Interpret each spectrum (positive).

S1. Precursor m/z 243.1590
LARGE (over 25%): [229.144 [C12H21O4+] / 165.128 [C11H17O+] / 147.117 [C11H15+]]
MEDIUM (5 to 25%): [193.123 [C12H17O2+] / 175.112 [C12H15O+] / 157.101 [C12H13+] / 133.101 [C10H13+] / 123.117 [C9H15+] / 121.101 [C9H13+] / 119.086 [C9H11+] / 107.086 [C8H11+] / 105.070 [C8H9+] / 91.054 [C7H7+] / 81.070 [C6H9+]]
SMALL (up to 5%): [109.065 [C7H9O+] / 97.065 [C6H9O+]]
Interpretation: A weak lead: FA 12:2;O2 methyl ester, C13H22O4, [M+H]+. Elutes at 11.1 min.

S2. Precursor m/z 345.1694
LARGE (over 25%): [345.169 [precursor] / 327.160 [C20H23O4+] / 299.165 [C19H23O3+] / 285.149 [C18H21O3+] / 281.154 [C19H21O2+] / 239.143 [C17H19O+] / 226.216]
MEDIUM (5 to 25%): [313.143 [C19H21O4+] / 285.112 [C17H17O4+] / 284.259 / 267.139 [C18H19O2+] / 257.154 [C17H21O2+] / 253.123 [C17H17O2+] / 225.128 [C16H17O+] / 225.091 [C15H13O2+] / 211.112 [C15H15O+] / 173.096 [C12H13O+] / 169.101 [C13H13+]]
Interpretation: C20H25O5+; most likely C20H24O5 as [M+H]+. No structure assigned. Elutes at 10.1 min.

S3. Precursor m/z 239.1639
LARGE (over 25%): [239.164 [precursor] / 207.138 [C13H19O2+] / 207.102 / 189.128 [C13H17O+] / 179.143 [C12H19O+] / 179.107 [C11H15O2+] / 175.148 [C13H19+] / 161.133 [C12H17+] / 147.117 [C11H15+] / 123.080 [C8H11O+] / 119.086 [C9H11+] / 109.101 [C8H13+] / 109.065 [C7H9O+] / 97.065 [C6H9O+] / 95.086 [C7H11+] / 95.049 [C6H7O+] / 83.086 [C6H11+] / 81.070 [C6H9+]]
Interpretation: C14H23O3+; most likely C14H22O3 as [M+H]+. No structure assigned. Elutes at 10.9 min.

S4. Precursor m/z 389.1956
LARGE (over 25%): [373.201 / 373.166 [C21H25O6+] / 359.149 [C20H23O6+] / 331.154 [C19H23O5+] / 327.160 [C20H23O4+] / 313.144 [C19H21O4+] / 285.149 [C18H21O3+] / 281.117 / 271.133 [C17H19O3+] / 253.123 [C17H17O2+] / 225.128 [C16H17O+] / 211.112 [C15H15O+] / 187.112 [C13H15O+] / 175.076 [C11H11O2+] / 149.024 [C8H5O3+] / 119.086 [C9H11+] / 95.086 [C7H11+] / 95.049 [C6H7O+]]
Interpretation: Best ion formula, uncertain: C22H29O6+. Elutes at 10.6 min.

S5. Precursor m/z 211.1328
LARGE (over 25%): [211.133 [precursor] / 175.112 [C12H15O+] / 165.128 [C11H17O+] / 157.101 [C12H13+] / 151.112 [C10H15O+] / 147.117 [C11H15+] / 133.101 [C10H13+] / 123.117 [C9H15+] / 121.101 [C9H13+] / 119.086 [C9H11+] / 105.070 [C8H9+] / 95.086 [C7H11+] / 93.070 [C7H9+] / 91.054 [C7H7+] / 81.070 [C6H9+]]
MEDIUM (5 to 25%): [109.065 [C7H9O+] / 97.065 [C6H9O+] / 67.054 [C5H7+]]
Interpretation: A weak lead: FA 12:2;O2, C12H20O4, [M+H-H2O]+. Elutes at 11.1 min.

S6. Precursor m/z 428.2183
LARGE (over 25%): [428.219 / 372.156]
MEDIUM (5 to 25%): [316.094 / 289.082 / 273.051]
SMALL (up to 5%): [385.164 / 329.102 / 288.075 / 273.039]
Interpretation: Losses from the precursor: C4H8 to 372.156. Tentative formulas, best first: C23H30N3O5+, score 0.86; C24H34N3S2+, score 0.13. The first would be C23H29N3O5 as [M+H]+. If C23H30N3O5+: peaks explained: 372.156 C19H22N3O5+, 316.094 C15H14N3O5+, 289.082 C14H13N2O5+, 273.051 C13H9N2O5+. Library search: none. Elutes at 10.9 min.

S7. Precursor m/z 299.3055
LARGE (over 25%): [299.306 [precursor] / 268.264 [C17H34NO+]]
MEDIUM (5 to 25%): [282.279 [C18H36NO+] / 109.101 [C8H13+] / 72.081 [C4H10N+] / 58.065 [C3H8N+]]
SMALL (up to 5%): [187.225 / 186.222 [C12H28N+]]
Interpretation: [M+H]+ of C18H38N2O; a weak lead is N-[3-(methylamino)propyl]tetradecanamide, CCCCCCCCCCCCCC(=O)NCCCNC or something close to it. Elutes at 10.9 min.
Chance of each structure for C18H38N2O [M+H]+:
- N-[3-(methylamino)propyl]tetradecanamide, CCCCCCCCCCCCCC(=O)NCCCNC, p=63%
- something else, p=37%

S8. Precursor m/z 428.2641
LARGE (over 25%): [197.117 [C11H17O3+] / 165.091 [C10H13O2+] / 83.049 [C5H7O+]]
MEDIUM (5 to 25%): [317.211 [C20H29O3+] / 254.177 / 221.118 [C13H17O3+] / 214.144 [C11H20NO3+] / 161.096 [C11H13O+] / 157.086 [C8H13O3+] / 140.107 [C8H14NO+] / 139.112 [C9H15O+] / 137.096 [C9H13O+] / 125.060 [C7H9O2+] / 123.081 [C8H11O+] / 109.065 [C7H9O+] / 107.086 [C8H11+] / 95.086 [C7H11+] / 95.049 [C6H7O+]]
Interpretation: C22H38NO7+; most likely C22H37NO7 as [M+H]+. No structure assigned. Elutes at 10.4 min.

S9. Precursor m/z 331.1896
LARGE (over 25%): [331.190 [precursor] / 313.180 [C20H25O3+] / 285.185 [C19H25O2+] / 271.133 [C17H19O3+] / 270.270 / 257.154 [C17H21O2+] / 225.128 [C16H17O+]]
MEDIUM (5 to 25%): [299.128 / 271.170 [C18H23O2+] / 269.267 / 253.123 [C17H17O2+] / 239.107 / 229.123 [C15H17O2+] / 211.112 [C15H15O+] / 197.133 [C15H17+] / 197.096 [C14H13O+] / 171.117 [C13H15+] / 157.101 [C12H13+]]
Interpretation: Best ion formula, uncertain: C20H27O4+. Elutes at 10.9 min.

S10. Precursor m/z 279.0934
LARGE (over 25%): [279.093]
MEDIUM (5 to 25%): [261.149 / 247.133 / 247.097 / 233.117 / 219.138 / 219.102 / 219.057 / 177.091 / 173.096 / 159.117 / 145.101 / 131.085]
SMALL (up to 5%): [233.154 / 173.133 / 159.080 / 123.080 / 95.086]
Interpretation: Ion formula C18H16OP+; adduct and structure open. Elutes at 10.5 min.

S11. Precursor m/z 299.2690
LARGE (over 25%): [299.270 [precursor] / 268.264 / 117.102 [C5H13N2O+] / 99.092 [C5H11N2+] / 74.060 [C3H8NO+] / 58.065 [C3H8N+]]
MEDIUM (5 to 25%): [249.149 / 239.143 / 239.107 / 221.154 / 203.144 / 189.091 / 161.096 [C11H13O+] / 86.060 [C4H8NO+] / 81.070 [C6H9+] / 72.081 [C4H10N+] / 70.065 [C4H8N+] / 56.050 [C3H6N+]]
Interpretation: Ion formula C17H35N2O2+; adduct and structure open. This scan alone may not settle the call. Elutes at 10.4 min.

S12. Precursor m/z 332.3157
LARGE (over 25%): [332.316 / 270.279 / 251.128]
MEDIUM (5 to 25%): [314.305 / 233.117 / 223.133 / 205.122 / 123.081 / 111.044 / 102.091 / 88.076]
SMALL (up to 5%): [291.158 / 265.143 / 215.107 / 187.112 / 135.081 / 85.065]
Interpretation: Best ion formula, uncertain: C19H42NO3+. Elutes at 10.5 min.

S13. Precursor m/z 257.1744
LARGE (over 25%): [257.175 [precursor] / 225.149 [C13H21O3+] / 211.149 / 211.112 / 207.138 [C13H19O2+] / 197.154 [C12H21O2+] / 197.133 / 197.096 / 183.117 / 175.149 [C13H19+] / 169.101 [C13H13+] / 161.133 [C12H17+] / 137.096 [C9H13O+] / 133.101 [C10H13+] / 123.081 [C8H11O+] / 119.086 [C9H11+] / 105.070 [C8H9+] / 95.086 [C7H11+]]
Interpretation: C14H25O4+; most likely C14H24O4 as [M+H]+. No structure assigned. Elutes at 10.7 min.

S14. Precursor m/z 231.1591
LARGE (over 25%): [231.159 [precursor] / 153.127 [C10H17O+] / 135.117 [C10H15+] / 69.070 [C5H9+]]
MEDIUM (5 to 25%): [163.112 [C11H15O+] / 145.101 [C11H13+] / 121.101 [C9H13+] / 111.117 [C8H15+] / 111.080 [C7H11O+] / 109.101 [C8H13+] / 107.086 [C8H11+] / 97.065 [C6H9O+] / 95.086 [C7H11+] / 93.070 [C7H9+] / 83.086 [C6H11+] / 81.070 [C6H9+] / 79.054 [C6H7+] / 67.054 [C5H7+]]
Interpretation: [M+H]+ of C12H22O4; a weak lead is 11-methoxy-11-oxoundecanoic acid, COC(=O)CCCCCCCCCC(=O)O or something close to it. Elutes at 11.0 min.
Chance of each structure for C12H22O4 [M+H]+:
- 11-methoxy-11-oxoundecanoic acid, COC(=O)CCCCCCCCCC(=O)O, p=11%
- Dodecanedioic acid, O=C(O)CCCCCCCCCCC(=O)O, p=11%
- something else, p=78%

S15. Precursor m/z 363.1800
LARGE (over 25%): [363.179 [precursor] / 345.169 [C20H25O5+] / 331.154 [C19H23O5+] / 317.175 [C19H25O4+] / 303.159 [C18H23O4+] / 303.122 [C17H19O5+] / 299.164 [C19H23O3+] / 285.149 [C18H21O3+] / 285.112 [C17H17O4+] / 267.138 [C18H19O2+] / 266.248 / 243.138 [C16H19O2+] / 229.123 [C15H17O2+] / 225.128 [C16H17O+] / 211.112 [C15H15O+] / 159.080 [C11H11O+] / 157.101 [C12H13+] / 107.086 [C8H11+]]
Interpretation: C20H27O6+; most likely C20H26O6 as [M+H]+. No structure assigned. Elutes at 10.5 min.

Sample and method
Listed for the study as a whole: Synechococcus, environmental samples
Acquired on: Q Exactive
Preparation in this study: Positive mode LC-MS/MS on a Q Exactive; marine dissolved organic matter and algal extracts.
This injection: method: positive mode MS/MS, Q Exactive
Data set: DOM Interlab-LCMS 2021 - lab22
MassIVE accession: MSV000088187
